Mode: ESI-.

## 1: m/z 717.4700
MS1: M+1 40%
**dominant, 50-100%** 279.234 [C18H31O2-] 717.473 [precursor]
**intermediate, 15-50%** 227.202 [C14H27O2-]
**minor, 0-15%** 366.385 549.783 599.254
-> Tentative composition C38H70O10P-. RT = 6.8 min Energy setting: 25.

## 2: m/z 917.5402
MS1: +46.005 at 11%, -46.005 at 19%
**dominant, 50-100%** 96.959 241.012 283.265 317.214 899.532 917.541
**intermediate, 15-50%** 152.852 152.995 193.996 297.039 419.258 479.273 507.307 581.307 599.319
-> The ion is C47H82O15P-. RT = 6.9 min Energy setting: 25.

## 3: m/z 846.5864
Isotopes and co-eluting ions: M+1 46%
**dominant, 50-100%** 295.228 [C18H31O3-] 786.563 [C43H81NO9P-]
**intermediate, 15-50%** 251.202 [C16H27O2-] 283.264 [C18H35O2-] 327.234 [C22H31O2-]
**minor, 0-15%** 168.044 [C4H11NO4P-] 261.310 301.207 303.232 [C20H31O2-] 396.465 476.281 778.544
-> Probably PC 36:2;O, C44H84NO9P, as [M+HCOO]-. RT = 6.8 min Energy setting: 25.

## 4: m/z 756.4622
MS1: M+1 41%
**dominant, 50-100%** 327.232 [C22H31O2-] 524.278 [C27H43NO7P-]
**intermediate, 15-50%** 255.233 [C16H31O2-] 283.242 [C21H31-] 293.212 [C18H29O3-] 301.217 [C20H29O2-] 321.244 [C20H33O3-]
**minor, 0-15%** 205.196 [C15H25-] 214.048 [C5H13NO6P-] 293.110 295.229 301.255 303.233 [C20H31O2-] 407.344
-> A weak lead: PE 38:9, C43H68NO8P, [M-H]-. RT = 7.1 min Energy setting: 25.

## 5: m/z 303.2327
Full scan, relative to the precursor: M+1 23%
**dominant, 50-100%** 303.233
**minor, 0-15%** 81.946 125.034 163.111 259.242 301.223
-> The ion is C20H31O2-. A better scan would help confirm this. RT = 7.1 min Energy setting: 25.

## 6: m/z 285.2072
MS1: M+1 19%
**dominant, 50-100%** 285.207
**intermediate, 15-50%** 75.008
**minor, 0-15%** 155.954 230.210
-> C16H29O4-; most likely C16H30O4 as [M-H]-. No structure assigned. RT = 7.0 min Energy setting: 25.

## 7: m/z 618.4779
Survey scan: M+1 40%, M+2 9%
**dominant, 50-100%** 618.478 [precursor]
**minor, 0-15%** 364.253 [C18H38NO4S-] 406.265
-> Tentative composition C34H68NO6S-. A better scan would help confirm this. RT = 6.9 min Energy setting: 25.
Structure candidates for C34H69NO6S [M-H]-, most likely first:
- Sulfobacin A, CC(C)CCCCCCCCCCCC(O)CC(=O)NC(CS(=O)(=O)O)C(O)CCCCCCCCCCCC(C)C, p=30%
- CCCCCCCCCCCCCCCC(O)C(=O)NC(CS(=O)(=O)O)C(O)CCCCCCCCCCCCCC, p=5%
- other, p=65%

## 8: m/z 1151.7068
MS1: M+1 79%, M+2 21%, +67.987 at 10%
**dominant, 50-100%** 290.088 [C11H16NO8-] 1151.705 [precursor]
**intermediate, 15-50%** 87.008
**minor, 0-15%** 82.940 142.050 [C6H8NO3-] 149.007 301.223 1015.532
-> C57H103N2O21-; most likely C57H104N2O21 as [M-H]-. No structure assigned. Likely class: Sphingolipids. A better scan would help confirm this. RT = 7.1 min Energy setting: 25.
Structure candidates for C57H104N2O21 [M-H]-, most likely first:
- GM3 d18:1/16:0, CCCCCCCCCCCCCC=CC(O)C(COC1OC(CO)C(OC2OC(CO)C(O)C(OC3(C(=O)O)CC(O)C(NC(C)=O)C(C(O)C(O)CO)O3)C2O)C(O)C1O)NC(=O)CCCCCCCCCCCCCCC, p=30%
- GM3 d20:1/14:0, CCCCCCCCCCCCCCCC=CC(O)C(COC1OC(CO)C(OC2OC(CO)C(O)C(OC3(C(=O)O)CC(O)C(NC(C)=O)C(C(O)C(O)CO)O3)C2O)C(O)C1O)NC(=O)CCCCCCCCCCCCC, p=8%
- CCCCCCCCCCCCCCC=CC(O)C(COC1OC(CO)C(OC2OC(CO)C(O)C(OC3(C(=O)O)CC(O)C(NC(C)=O)C(C(O)C(O)CO)O3)C2O)C(O)C1O)NC(=O)CCCCCCCCCCCCCC, p=3%
- CCCCCCCCCC=CC(O)C(COC1OC(CO)C(OC2OC(CO)C(O)C(OC3(C(=O)O)CC(O)C(NC(C)=O)C(C(O)C(O)CO)O3)C2O)C(O)C1O)NC(=O)CCCCCCCCCCCCCCCCCCC, p=3%
- other, p=56%

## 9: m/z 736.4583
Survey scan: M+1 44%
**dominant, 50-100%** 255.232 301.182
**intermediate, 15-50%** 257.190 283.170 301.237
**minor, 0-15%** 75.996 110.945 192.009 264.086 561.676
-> No annotation. RT = 6.8 min Energy setting: 25.

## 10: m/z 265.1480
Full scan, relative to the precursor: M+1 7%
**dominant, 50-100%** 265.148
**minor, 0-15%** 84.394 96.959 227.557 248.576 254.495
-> Likely inorganic or metal-containing ion. A better scan would help confirm this. RT = 7.0 min Energy setting: 25.

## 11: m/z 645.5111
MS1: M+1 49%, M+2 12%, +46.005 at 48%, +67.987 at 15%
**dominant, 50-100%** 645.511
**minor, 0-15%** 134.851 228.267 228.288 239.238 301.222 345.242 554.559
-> Tentative composition C40H69O6-. RT = 7.1 min Energy setting: 25.

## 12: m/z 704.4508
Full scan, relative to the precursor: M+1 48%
**dominant, 50-100%** 165.128 [C11H17O-] 255.233 [C16H31O2-]
**intermediate, 15-50%** 704.455 [precursor]
**minor, 0-15%** 144.910 209.118 [C12H17O3-] 224.067 227.129 [C12H19O4-] 241.145 [C13H21O4-] 301.201 [C16H29O5-] 301.238 [C17H33O4-] 575.118 645.380
-> Probably PC 28:2;O2, C36H68NO10P, as [M-H]-. RT = 7.1 min Energy setting: 25.

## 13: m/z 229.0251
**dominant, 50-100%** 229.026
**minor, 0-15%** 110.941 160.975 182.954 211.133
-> Likely inorganic or metal-containing ion. A better scan would help confirm this. The spectrum may be mixed. RT = 6.9 min Energy setting: 25.

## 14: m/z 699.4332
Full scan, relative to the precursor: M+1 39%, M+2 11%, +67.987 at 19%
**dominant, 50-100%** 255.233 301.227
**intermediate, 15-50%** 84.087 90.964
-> Tentative composition C37H63O12-. Much of the strong signal is not assigned to this ion. RT = 6.8 min Energy setting: 25.

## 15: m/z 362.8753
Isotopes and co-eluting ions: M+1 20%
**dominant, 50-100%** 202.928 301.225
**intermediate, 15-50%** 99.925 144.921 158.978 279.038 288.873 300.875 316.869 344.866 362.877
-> Likely inorganic or metal-containing ion. RT = 6.9 min Energy setting: 25.

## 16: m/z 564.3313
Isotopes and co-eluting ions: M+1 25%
**dominant, 50-100%** 279.233 [C18H31O2-]
**intermediate, 15-50%** 504.312
**minor, 0-15%** 79.420 98.593 208.742 288.375 317.242
-> A weak lead: LPC 18:2, C26H50NO7P, [M+HCOO]-. RT = 7.1 min Energy setting: 25.

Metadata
Organism or sample type: Mus musculus
Mass spectrometer: Thermo Q Exactive Plus Orbitrap
Study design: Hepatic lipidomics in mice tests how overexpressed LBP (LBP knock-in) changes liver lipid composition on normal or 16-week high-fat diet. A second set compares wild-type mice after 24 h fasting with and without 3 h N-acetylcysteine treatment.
Material: liver
Genotype: wild type
Method: negative mode, reversed phase C18
Treatment: 24 h fasting, no NAC
Sample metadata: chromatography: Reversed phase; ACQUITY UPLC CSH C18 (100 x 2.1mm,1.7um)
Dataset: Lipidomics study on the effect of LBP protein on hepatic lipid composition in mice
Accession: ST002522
